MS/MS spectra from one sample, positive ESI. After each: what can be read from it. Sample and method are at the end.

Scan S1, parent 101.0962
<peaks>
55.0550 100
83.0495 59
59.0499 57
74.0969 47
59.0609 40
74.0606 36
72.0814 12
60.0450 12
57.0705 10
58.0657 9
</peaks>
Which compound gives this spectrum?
Likely formula C6H12O ([M+H]+, ion C6H13O+). Observed at 8.2 min.

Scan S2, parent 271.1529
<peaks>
133.1008 100 <C10H13+ (C4H10O5 lost)>
189.0542 79
254.1160 51
151.1113 47 <C10H15O+ (C4H8O4 lost)>
217.0849 47
131.0856 41 <C10H11+ (C4H12O5 lost)>
109.1012 40 <C8H13+ (C6H10O5 lost)>
95.0856 39 <C7H11+ (C7H12O5 lost)>
145.1009 36 <C11H13+ (C3H10O5 lost)>
235.0962 36
</peaks>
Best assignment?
Best ion formula, uncertain: C14H23O5+. A better scan would help confirm this. Confidence 0.82. Observed at 8.1 min.

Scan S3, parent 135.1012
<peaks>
73.0653 100 <C4H9O+ (C2H6O2 lost)>
89.0600 20 <C4H9O2+ (C2H6O lost)>
107.0855 7
59.0498 7 <C3H7O+ (C3H8O2 lost)>
93.0701 4
95.0494 3
</peaks>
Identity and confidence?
[M+H]+ of C6H14O3, probably 2-(2-Ethoxyethoxy)ethanol, CCOCCOCCO. Likely class: Organooxygen compounds. Confidence 0.80. Observed at 8.1 min.
Ranked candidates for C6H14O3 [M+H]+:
  2-(2-Ethoxyethoxy)ethanol, CCOCCOCCO 0.80
  something else 0.20

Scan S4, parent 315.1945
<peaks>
315.1936 100 <C20H27O3+ (precursor)>
251.1806 58
91.0544 57 <C7H7+>
269.1895 55 <C19H25O+ (CH2O2 lost)>
269.1536 55 <C18H21O2+ (C2H6O lost)>
157.1008 36 <C12H13+ (C8H14O3 lost)>
195.1160 33 <C15H15+ (C5H12O3 lost)>
205.1216 27 <C13H17O2+ (C7H10O lost)>
92.0576 27
145.1004 26 <C11H13+ (C9H14O3 lost)>
</peaks>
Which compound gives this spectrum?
Composition C20H27O3+; not identified further. Confidence 1.00. Observed at 8.1 min.

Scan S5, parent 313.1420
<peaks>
91.0545 100 <C7H7+>
149.0230 41 <C8H5O3+ (C11H16O lost)>
267.1736 15
231.1373 11 <C15H19O2+ (C4H2O2 lost)>
279.1219 11
211.1113 5 <C15H15O+ (C4H6O3 lost)>
233.1167 5 <C14H17O3+ (C5H4O lost)>
249.1441 5
95.0857 4
277.1410 4
</peaks>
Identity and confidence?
Likely Benzyl butyl phthalate, CCCCOC(=O)c1ccccc1C(=O)OCc1ccccc1 or a close isomer (C19H20O4, [M+H]+). Likely class: Benzene and substituted derivatives. Confidence 0.88. Observed at 8.0 min.
Ranked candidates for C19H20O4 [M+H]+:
  Benzyl butyl phthalate, CCCCOC(=O)c1ccccc1C(=O)OCc1ccccc1 0.49
  something else 0.51

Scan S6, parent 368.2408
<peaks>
315.1936 100
368.2403 96 <C20H34NO5+ (precursor)>
269.1896 86 <C19H25O+ (CH9NO4 lost)>
333.2051 46 <C20H29O4+ (H2O + NH3 lost)>
251.1788 45 <C19H23+ (CH11NO5 lost)>
287.1639 44 <C18H23O3+ (C2H11NO2 lost)>
291.1580 32 <C17H23O4+ (C3H11NO lost)>
268.1776 30
331.1887 30
333.1678 29
</peaks>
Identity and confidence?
Likely formula C20H30O5 ([M+NH4]+, ion C20H34NO5+). Confidence 0.99. Observed at 8.1 min.

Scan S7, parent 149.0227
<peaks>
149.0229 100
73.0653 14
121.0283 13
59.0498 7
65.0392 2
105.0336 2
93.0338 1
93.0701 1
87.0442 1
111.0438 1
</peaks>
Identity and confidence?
Composition C8H5O3+; not identified further. Observed at 8.0 min.

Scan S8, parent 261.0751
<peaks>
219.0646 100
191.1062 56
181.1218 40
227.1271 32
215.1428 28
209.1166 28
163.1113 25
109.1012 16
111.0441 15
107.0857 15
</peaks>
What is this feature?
Likely formula C14H12O5 ([M+H]+, ion C14H13O5+). Observed at 8.1 min.

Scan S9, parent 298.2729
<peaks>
280.2626 100 <C18H34NO+ (H2O lost)>
263.1255 33
95.0857 24 <C7H11+>
81.0703 20 <C6H9+>
250.2518 19 <C17H32N+ (CH4O2 lost)>
109.1012 14 <C8H13+ (C10H23NO2 lost)>
107.0855 14 <C8H11+ (C10H25NO2 lost)>
217.1212 14
281.2652 12
145.1010 11 <C11H13+ (C7H23NO2 lost)>
</peaks>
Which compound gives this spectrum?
Likely formula C18H35NO2 ([M+H]+, ion C18H36NO2+). Confidence 0.84. Observed at 8.1 min.

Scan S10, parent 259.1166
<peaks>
69.0340 100 <C4H5O+ (C8H14O5 lost)>
151.1113 43 <C10H15O+ (C2H4O5 lost)>
95.0857 21 <C7H11+ (C5H8O6 lost)>
83.0860 14 <C6H11+ (C6H8O6 lost)>
111.0801 13 <C7H11O+ (C5H8O5 lost)>
139.0748 12 <C8H11O2+ (C4H8O4 lost)>
81.0703 11 <C6H9+ (C6H10O6 lost)>
157.0860 11 <C8H13O3+ (C4H6O3 lost)>
93.0700 11 <C7H9+ (C5H10O6 lost)>
87.0444 11 <C4H7O2+ (C8H12O4 lost)>
</peaks>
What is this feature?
Best ion formula, uncertain: C12H19O6+. Confidence 0.78. Observed at 8.1 min.

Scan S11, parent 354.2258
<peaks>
283.1677 100
173.0957 60 <C12H13O+ (C7H19NO4 lost)>
131.0852 52 <C10H11+>
301.1783 45
127.0755 45 <C7H11O2+>
175.1114 44 <C12H15O+ (C7H17NO4 lost)>
145.1008 42 <C11H13+>
273.1478 41 <C17H21O3+ (C2H11NO2 lost)>
111.0805 37 <C7H11O+>
265.1585 36 <C19H21O+ (H11NO4 lost)>
</peaks>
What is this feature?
Best ion formula, uncertain: C19H32NO5+. Confidence 0.65. Observed at 8.1 min.

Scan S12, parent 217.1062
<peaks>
173.0803 100 <C8H13O4+ (C2H4O lost)>
155.0698 98 <C8H11O3+ (C2H6O2 lost)>
69.0704 82 <C5H9+ (C5H8O5 lost)>
217.1066 65 <C10H17O5+ (precursor)>
111.0439 60 <C6H7O2+ (C4H10O3 lost)>
111.1168 55 <C8H15+ (C2H2O5 lost)>
119.0856 27 <C9H11+ (CH6O5 lost)>
89.0599 24 <C4H9O2+ (C6H8O3 lost)>
157.1006 24
199.1480 22
</peaks>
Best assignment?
Best ion formula, uncertain: C10H17O5+. Confidence 0.59. Observed at 8.1 min.

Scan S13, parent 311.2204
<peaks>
146.0232 100
177.0656 53
293.1374 45
107.0855 43 <C8H11+>
125.0957 32 <C8H13O+ (C10H18O3 lost)>
109.1012 31 <C8H13+>
193.1578 31 <C13H21O+ (C5H10O3 lost)>
257.1539 30
149.0229 30
93.0701 28 <C7H9+>
</peaks>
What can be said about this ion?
Best ion formula, uncertain: C18H31O4+. Confidence 0.63. Observed at 8.1 min.

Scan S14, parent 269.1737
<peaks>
195.1170 100
157.1011 68 <C12H13+ (C3H12O4 lost)>
211.1476 60
135.0807 50 <C9H11O+ (C6H14O3 lost)>
81.0705 42 <C6H9+ (C9H16O4 lost)>
93.0704 42 <C7H9+ (C8H16O4 lost)>
107.0857 39 <C8H11+ (C7H14O4 lost)>
169.1010 39 <C13H13+ (C2H12O4 lost)>
171.1176 38 <C13H15+ (C2H10O4 lost)>
95.0860 36 <C7H11+ (C8H14O4 lost)>
</peaks>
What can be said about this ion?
Likely formula C15H24O4 ([M+H]+, ion C15H25O4+). Confidence 0.83. Observed at 8.2 min.

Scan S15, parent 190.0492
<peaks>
149.0229 100 <C8H5O3+ (C2H3N lost)>
190.0493 74 <C10H8NO3+ (precursor)>
162.0545 63 <C9H8NO2+ (CO lost)>
97.1014 19
131.0853 16
125.0959 16
145.1007 13
150.0263 5
83.0858 4
171.1015 4
</peaks>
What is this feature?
Composition C10H8NO3+; not identified further. A better scan would help confirm this. Confidence 0.98. Observed at 8.1 min.

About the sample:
Organisms in the study include: Bacteria, Fungi
Acquired on: Q Exactive Plus
Run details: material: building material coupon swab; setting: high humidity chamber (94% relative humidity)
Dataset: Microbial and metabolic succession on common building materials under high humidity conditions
